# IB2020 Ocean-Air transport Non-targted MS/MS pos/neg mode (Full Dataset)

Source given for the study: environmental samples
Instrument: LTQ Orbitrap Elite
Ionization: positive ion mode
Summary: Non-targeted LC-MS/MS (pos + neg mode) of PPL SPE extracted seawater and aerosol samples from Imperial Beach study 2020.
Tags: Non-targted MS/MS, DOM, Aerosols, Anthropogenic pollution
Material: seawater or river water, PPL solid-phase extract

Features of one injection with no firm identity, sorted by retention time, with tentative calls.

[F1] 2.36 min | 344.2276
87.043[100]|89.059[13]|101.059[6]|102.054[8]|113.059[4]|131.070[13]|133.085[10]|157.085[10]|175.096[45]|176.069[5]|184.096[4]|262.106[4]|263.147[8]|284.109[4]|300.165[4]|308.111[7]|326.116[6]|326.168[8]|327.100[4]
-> [M+NH4]+ of C14H30O8, probably heptaethylene glycol, OCCOCCOCCOCCOCCOCCOCCO. Class: Organooxygen compounds.
Candidates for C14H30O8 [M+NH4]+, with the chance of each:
- heptaethylene glycol, OCCOCCOCCOCCOCCOCCOCCO 78%
- not listed 22%
Fragment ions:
- 87.043 C4H7O2+
- 89.059 C4H9O2+
- 101.059 C5H9O2+
- 113.059 C6H9O2+
- 131.070 C6H11O3+
- 133.085 C6H13O3+
- 157.085 C8H13O3+
- 175.096 C8H15O4+
- 263.147 C12H23O6+ loss of C2H11NO2

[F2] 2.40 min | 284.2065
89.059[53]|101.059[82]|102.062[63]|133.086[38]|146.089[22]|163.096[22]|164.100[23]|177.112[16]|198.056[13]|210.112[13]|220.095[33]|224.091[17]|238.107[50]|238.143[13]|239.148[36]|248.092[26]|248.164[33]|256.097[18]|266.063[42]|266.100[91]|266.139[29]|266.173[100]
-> The ion is C12H30NO6+. This scan alone may not settle the call.

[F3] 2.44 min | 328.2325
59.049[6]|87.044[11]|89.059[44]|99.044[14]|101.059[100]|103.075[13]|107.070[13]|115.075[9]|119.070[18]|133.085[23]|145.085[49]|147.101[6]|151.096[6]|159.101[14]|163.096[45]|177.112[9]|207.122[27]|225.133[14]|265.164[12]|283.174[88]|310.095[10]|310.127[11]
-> Ion C14H34NO7+, likely [M+NH4]+ of C14H30O7; structure open.
Fragment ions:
- 59.049 C3H7O+
- 87.044 C4H7O2+
- 89.059 C4H9O2+
- 99.044 C5H7O2+
- 101.059 C5H9O2+
- 103.075 C5H11O2+
- 107.070 C4H11O3+
- 115.075 C6H11O2+
- 119.070 C5H11O3+
- 133.085 C6H13O3+
- 145.085 C7H13O3+
- 147.101 C7H15O3+
- 151.096 C6H15O4+
- 159.101 C8H15O3+
- 163.096 C7H15O4+
- 177.112 C8H17O4+
- 225.133 C9H21O6+
- 265.164 C12H25O6+ loss of C2H9NO
- 283.174 C12H27O7+ loss of C2H7N
